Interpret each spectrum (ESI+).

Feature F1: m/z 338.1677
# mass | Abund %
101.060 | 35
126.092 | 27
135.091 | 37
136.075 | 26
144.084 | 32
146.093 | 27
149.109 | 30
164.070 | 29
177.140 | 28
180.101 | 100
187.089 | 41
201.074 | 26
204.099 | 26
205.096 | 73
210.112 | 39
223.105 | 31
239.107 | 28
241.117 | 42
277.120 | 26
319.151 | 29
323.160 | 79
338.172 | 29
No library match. No confident formula. Fragments with one fitting formula: 135.091 C8H11N2+, 101.060 C5H9O2+. Observed at 2.3 min.

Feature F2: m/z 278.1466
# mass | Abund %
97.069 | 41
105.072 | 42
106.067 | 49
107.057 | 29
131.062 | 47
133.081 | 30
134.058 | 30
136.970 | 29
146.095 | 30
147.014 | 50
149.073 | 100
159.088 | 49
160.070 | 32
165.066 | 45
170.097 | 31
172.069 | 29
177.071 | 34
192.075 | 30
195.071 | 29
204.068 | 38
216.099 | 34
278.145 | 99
Best ion formula, uncertain: C12H21N3NaO3+. Observed at 2.1 min.

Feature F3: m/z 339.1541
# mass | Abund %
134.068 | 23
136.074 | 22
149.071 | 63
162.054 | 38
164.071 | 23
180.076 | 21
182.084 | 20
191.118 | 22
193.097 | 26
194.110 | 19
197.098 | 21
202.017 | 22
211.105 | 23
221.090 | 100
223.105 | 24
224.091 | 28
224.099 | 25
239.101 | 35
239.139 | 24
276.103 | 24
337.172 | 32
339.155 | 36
Ion C16H23N2O6+, likely [M+H]+ of C16H22N2O6; structure open. This scan alone may not settle the call. Confidence 0.80. Observed at 1.7 min.
Peak assignments: m/z 149.071 C8H9N2O+; m/z 164.071 C9H10NO2+; m/z 182.084 C12H10N2+•; m/z 191.118 C11H15N2O+; m/z 193.097 C10H13N2O2+; m/z 194.110 C15H14+•; m/z 197.098 C14H13O+; m/z 224.091 C11H14NO4+; m/z 239.101 C11H15N2O4+; m/z 239.139 C12H19N2O3+; m/z 339.155 C16H23N2O6+ precursor
Chance of each structure for C16H22N2O6 [M+H]+: Aziridyl benzoquinone, COCCOC1=C(N2CC2)C(=O)C(OCCOC)=C(N2CC2)C1=O 0.18; CC(C)(C)OC(=O)NCC(O)C(O)c1ccc2c(c1)OCC(=O)N2 0.03; COc1cc(NC(=O)OC(C)(C)C)c(C2COC(=O)N2)cc1OC 0.03; not listed 0.76

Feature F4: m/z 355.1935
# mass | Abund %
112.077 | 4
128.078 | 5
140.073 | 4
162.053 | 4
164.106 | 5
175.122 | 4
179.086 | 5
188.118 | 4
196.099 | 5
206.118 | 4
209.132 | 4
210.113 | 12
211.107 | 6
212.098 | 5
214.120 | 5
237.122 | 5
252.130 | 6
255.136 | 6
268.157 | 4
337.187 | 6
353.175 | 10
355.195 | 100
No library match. No confident formula. Observed at 1.6 min.

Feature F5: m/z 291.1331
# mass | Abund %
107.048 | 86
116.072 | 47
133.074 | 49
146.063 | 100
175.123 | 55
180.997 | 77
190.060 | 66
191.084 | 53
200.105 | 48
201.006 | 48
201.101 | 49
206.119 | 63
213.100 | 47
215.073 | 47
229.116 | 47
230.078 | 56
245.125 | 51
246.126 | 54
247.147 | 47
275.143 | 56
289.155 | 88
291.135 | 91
Best ion formula, uncertain: C15H19N2O4+. Some main peaks are unassigned, so the spectrum may be mixed. Observed at 2.2 min.

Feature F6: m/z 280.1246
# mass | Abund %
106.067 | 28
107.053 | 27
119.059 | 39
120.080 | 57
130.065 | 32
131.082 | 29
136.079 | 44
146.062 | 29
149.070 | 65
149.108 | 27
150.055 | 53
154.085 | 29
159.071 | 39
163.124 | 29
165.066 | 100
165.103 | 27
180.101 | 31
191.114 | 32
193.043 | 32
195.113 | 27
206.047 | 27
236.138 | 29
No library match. No confident formula. Fragments with one fitting formula: 120.080 C8H10N+. Observed at 2.1 min.

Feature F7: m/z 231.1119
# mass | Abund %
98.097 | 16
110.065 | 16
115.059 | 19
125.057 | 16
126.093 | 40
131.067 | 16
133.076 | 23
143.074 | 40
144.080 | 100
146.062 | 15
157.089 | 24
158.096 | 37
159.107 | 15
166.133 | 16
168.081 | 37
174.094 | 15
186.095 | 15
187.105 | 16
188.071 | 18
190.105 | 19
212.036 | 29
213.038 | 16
Ion C13H15N2O2+, likely [M+H]+ of C13H14N2O2; structure open. Some main peaks are unassigned, so the spectrum may be mixed. Observed at 2.0 min.

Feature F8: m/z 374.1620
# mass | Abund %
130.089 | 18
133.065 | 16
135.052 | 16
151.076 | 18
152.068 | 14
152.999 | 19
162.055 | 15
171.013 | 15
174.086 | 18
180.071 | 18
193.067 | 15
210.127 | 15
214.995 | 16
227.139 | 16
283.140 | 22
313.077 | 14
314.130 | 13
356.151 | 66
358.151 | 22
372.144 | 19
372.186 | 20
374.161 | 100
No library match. No confident formula. Neutral losses: H2O to 356.151. Observed at 1.8 min.

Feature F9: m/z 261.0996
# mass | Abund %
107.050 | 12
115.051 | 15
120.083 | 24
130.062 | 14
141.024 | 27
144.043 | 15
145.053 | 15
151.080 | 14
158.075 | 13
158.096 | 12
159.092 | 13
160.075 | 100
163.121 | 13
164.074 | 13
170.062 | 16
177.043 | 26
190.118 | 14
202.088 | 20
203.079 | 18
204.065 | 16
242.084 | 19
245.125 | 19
Best ion formula, uncertain: C12H18KN2O2+. Another ion of the same compound would help confirm this. Confidence 0.66. Observed at 3.1 min.
Peak assignments: m/z 107.050 C7H7O+; m/z 115.051 C4H7N2O2+; m/z 144.043 C4H11KNO2+; m/z 145.053 C9H7NO+•; m/z 158.096 C11H12N+; m/z 159.092 C10H11N2+; m/z 160.075 C10H10NO+; m/z 177.043 C7H10KN2O+ loss of C5H8O; m/z 202.088 C10H15KN2+•; m/z 204.065 C9H13KN2O+•

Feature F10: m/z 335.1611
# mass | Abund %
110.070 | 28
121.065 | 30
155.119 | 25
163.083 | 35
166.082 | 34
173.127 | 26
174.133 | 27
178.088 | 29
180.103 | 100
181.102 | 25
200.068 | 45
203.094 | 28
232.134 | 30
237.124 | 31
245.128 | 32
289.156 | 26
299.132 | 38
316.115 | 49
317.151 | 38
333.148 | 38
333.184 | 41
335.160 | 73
Best ion formula, uncertain: C17H23N2O5+. This scan alone may not settle the call. Confidence 0.73. Observed at 2.4 min.
Peak assignments: m/z 121.065 C8H9O+; m/z 155.119 C8H15N2O+; m/z 173.127 C8H17N2O2+; m/z 180.103 C10H14NO2+; m/z 181.102 C14H13+; m/z 200.068 C9H12O5+•; m/z 203.094 C12H13NO2+•; m/z 232.134 C14H18NO2+; m/z 237.124 C12H17N2O3+ loss of C5H6O2; m/z 245.128 C14H17N2O2+ loss of C3H6O3; m/z 289.156 C16H21N2O3+ loss of CH2O2; m/z 317.151 C17H21N2O4+ loss of H2O; m/z 335.160 C17H23N2O5+ precursor

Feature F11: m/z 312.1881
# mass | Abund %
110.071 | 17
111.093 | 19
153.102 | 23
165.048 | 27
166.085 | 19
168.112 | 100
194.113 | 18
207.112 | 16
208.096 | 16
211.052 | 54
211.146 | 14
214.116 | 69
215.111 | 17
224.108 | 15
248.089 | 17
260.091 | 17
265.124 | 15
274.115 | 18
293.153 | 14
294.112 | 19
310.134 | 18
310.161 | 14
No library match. No confident formula. Fragments with one fitting formula: 111.093 C6H11N2+. Observed at 2.5 min.

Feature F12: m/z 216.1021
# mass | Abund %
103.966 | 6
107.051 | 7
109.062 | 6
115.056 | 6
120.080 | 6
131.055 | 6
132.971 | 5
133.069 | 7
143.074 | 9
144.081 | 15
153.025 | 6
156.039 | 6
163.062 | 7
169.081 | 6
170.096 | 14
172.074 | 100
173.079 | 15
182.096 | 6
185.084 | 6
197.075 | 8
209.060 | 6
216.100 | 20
Ion C13H14NO2+, likely [M+H]+ of C13H13NO2; structure open. Some main peaks are unassigned, so the spectrum may be mixed. Observed at 2.2 min.

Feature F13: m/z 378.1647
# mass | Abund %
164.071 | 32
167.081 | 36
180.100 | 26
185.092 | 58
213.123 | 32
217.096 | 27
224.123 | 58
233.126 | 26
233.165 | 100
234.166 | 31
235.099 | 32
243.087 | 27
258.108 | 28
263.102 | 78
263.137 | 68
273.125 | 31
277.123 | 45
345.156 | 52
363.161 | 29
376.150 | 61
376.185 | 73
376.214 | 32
Best ion formula, uncertain: C18H24N3O6+. Confidence 0.57. Observed at 2.9 min.
Peak assignments: m/z 164.071 C9H10NO2+; m/z 167.081 C8H11N2O2+; m/z 185.092 C8H13N2O3+; m/z 213.123 C10H17N2O3+; m/z 217.096 C12H13N2O2+; m/z 224.123 C7H18N3O5+; m/z 233.165 C14H21N2O+; m/z 235.099 C16H13NO+•; m/z 243.087 C11H15O6+; m/z 258.108 C10H16N3O5+; m/z 263.102 C13H15N2O4+; m/z 273.125 C15H17N2O3+; m/z 277.123 C17H15N3O+•
Chance of each structure for C18H23N3O6 [M+H]+: COc1cc2c(cc1OC)CN1C(=O)N(CCC(=O)NCCO)C(=O)C1C2 0.04; Asp-Phe-Pro, NC(CC(=O)O)C(=O)NC(Cc1ccccc1)C(=O)N1CCCC1C(=O)O 0.04; Phe-Asp-Pro, NC(Cc1ccccc1)C(=O)NC(CC(=O)O)C(=O)N1CCCC1C(=O)O 0.04; not listed 0.88

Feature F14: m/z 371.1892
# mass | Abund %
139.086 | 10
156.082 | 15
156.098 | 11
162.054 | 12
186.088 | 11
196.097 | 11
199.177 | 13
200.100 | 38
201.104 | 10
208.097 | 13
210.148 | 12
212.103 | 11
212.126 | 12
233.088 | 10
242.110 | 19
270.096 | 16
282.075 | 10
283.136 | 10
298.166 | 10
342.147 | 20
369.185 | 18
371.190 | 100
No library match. No confident formula. Fragments with one fitting formula: 156.082 C11H10N+. Observed at 1.5 min.

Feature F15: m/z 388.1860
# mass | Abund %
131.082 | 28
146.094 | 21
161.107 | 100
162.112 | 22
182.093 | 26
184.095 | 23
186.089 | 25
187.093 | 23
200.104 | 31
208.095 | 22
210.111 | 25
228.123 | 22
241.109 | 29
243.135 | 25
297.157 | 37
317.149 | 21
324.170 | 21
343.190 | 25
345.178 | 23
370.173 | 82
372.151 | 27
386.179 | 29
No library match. No confident formula. Neutral losses: CH2O2 + H2O to 324.170. Fragments with one fitting formula: 161.107 C10H13N2+. Observed at 2.7 min.

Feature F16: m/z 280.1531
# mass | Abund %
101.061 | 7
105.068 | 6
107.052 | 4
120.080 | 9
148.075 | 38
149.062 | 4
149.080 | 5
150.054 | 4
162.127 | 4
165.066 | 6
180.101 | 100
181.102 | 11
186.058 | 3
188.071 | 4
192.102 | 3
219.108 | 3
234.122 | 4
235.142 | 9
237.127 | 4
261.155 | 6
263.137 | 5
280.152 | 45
Best ion formula, uncertain: C15H22NO4+. Confidence 0.84. Observed at 2.4 min.
Peak assignments: m/z 101.061 C5H9O2+; m/z 120.080 C8H10N+; m/z 148.075 C9H10NO+; m/z 180.101 C10H14NO2+; m/z 280.152 C15H22NO4+ precursor

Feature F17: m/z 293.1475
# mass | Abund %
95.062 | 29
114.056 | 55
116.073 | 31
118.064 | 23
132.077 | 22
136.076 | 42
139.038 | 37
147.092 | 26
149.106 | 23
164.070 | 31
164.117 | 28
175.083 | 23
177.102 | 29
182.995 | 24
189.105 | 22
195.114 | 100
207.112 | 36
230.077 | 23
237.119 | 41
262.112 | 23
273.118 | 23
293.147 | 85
Best ion formula, uncertain: C15H21N2O4+. This spectrum alone may not be enough to confirm it. Confidence 0.56. Observed at 1.6 min.
Peak assignments: m/z 114.056 C5H8NO2+; m/z 118.064 C8H8N+; m/z 136.076 C8H10NO+; m/z 139.038 C7H7O3+; m/z 147.092 C9H11N2+; m/z 149.106 C9H13N2+; m/z 164.070 C9H10NO2+; m/z 177.102 C10H13N2O+; m/z 195.114 C10H15N2O2+ loss of C5H6O2; m/z 207.112 C11H15N2O2+ loss of C4H6O2; m/z 293.147 C15H21N2O4+ precursor

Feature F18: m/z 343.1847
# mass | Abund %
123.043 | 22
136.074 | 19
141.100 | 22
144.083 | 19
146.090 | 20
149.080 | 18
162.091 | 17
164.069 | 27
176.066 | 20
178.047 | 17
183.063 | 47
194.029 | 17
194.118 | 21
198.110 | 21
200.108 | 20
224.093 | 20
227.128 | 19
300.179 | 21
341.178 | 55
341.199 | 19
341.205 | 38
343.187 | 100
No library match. No confident formula. Neutral losses: HNCO to 300.179. Observed at 1.9 min.

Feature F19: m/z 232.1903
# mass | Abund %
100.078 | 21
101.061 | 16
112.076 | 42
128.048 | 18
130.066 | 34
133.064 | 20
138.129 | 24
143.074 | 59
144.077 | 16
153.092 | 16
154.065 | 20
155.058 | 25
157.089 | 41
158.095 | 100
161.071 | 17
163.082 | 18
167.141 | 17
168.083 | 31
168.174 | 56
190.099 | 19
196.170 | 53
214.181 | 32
Ion C12H26NO3+, likely [M+H]+ of C12H25NO3; structure open. Some main peaks are unassigned, so the spectrum may be mixed. Observed at 3.3 min.

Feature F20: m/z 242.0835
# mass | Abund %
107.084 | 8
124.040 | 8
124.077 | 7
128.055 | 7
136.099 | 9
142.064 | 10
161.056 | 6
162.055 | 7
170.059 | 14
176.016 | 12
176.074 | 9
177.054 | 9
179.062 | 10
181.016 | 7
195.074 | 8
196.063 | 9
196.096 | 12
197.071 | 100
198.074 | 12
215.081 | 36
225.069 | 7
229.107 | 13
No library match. No confident formula. Fragments with one fitting formula: 124.040 C6H6NO2+. Observed at 2.1 min.

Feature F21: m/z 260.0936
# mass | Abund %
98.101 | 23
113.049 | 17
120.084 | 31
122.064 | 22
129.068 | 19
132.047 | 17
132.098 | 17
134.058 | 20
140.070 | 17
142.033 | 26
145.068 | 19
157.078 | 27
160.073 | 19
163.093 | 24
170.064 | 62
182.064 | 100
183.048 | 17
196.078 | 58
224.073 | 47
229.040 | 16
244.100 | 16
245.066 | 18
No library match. Tentative formulas, best first: C11H18NO4S+ 0.45. Neutral losses: 2 H2O to 224.073, CH2O2 + H2O to 196.078. Observed at 2.2 min.

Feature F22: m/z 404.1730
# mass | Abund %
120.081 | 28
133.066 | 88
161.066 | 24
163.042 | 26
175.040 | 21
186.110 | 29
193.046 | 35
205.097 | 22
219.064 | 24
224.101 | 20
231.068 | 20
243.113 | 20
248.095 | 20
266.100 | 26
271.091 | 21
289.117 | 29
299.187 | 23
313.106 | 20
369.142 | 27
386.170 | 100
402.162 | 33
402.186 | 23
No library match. No confident formula. Fragments with one fitting formula: 120.081 C8H10N+. Observed at 3.3 min.

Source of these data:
Organism or sample type: Homo sapiens
Mass spectrometer: maXis
Preparation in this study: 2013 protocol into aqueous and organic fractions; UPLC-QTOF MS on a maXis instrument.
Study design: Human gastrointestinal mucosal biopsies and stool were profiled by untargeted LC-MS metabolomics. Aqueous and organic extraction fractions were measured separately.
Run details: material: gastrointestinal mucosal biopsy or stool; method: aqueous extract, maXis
Dataset: Human dataset
Keywords: Human, Gastrointestinal tract
